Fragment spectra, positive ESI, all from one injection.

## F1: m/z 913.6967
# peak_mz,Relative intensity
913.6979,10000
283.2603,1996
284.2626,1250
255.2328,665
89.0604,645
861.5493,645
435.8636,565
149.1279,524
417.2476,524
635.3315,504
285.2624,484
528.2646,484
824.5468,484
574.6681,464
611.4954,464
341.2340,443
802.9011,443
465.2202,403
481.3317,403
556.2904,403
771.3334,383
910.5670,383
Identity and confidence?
By mass alone: 149.1279 C6H17N2O2+, 89.0604 C4H9O2+. Often a marker: 89.0604 (polyethylene glycol unit); isomers are possible. No formula scored well. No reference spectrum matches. Elutes at 6.9 min.

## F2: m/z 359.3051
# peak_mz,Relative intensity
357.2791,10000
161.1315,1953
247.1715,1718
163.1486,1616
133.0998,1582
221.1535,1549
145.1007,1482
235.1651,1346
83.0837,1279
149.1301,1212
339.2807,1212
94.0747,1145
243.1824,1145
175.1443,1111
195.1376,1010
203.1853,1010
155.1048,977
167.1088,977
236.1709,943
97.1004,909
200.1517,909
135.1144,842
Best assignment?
By mass alone: 163.1486 C12H19+, 161.1315 C12H17+, 145.1007 C11H13+, 97.1004 C7H13+. No formula scored well. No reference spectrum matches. Elutes at 7.8 min.

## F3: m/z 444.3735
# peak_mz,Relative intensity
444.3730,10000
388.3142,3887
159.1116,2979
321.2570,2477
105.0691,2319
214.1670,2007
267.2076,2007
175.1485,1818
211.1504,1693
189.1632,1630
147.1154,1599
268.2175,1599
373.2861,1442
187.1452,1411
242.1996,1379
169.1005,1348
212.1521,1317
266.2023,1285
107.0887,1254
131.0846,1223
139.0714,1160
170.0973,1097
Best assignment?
By mass alone: 169.1005 C13H13+, 131.0846 C10H11+, 105.0691 C8H9+. No formula scored well. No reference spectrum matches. Elutes at 8.8 min.

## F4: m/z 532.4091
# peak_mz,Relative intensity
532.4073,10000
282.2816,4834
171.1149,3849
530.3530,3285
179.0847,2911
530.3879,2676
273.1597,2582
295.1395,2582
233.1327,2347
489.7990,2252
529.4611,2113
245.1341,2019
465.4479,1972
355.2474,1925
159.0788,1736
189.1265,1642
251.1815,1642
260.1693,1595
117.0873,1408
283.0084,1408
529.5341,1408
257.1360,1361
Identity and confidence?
No formula scored well. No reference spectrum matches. Elutes at 9.4 min.

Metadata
Mass spectrometer: maXis
Study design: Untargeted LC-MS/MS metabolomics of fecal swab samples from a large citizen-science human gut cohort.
Run type: blank
Dataset: AmericanGut3K dataset
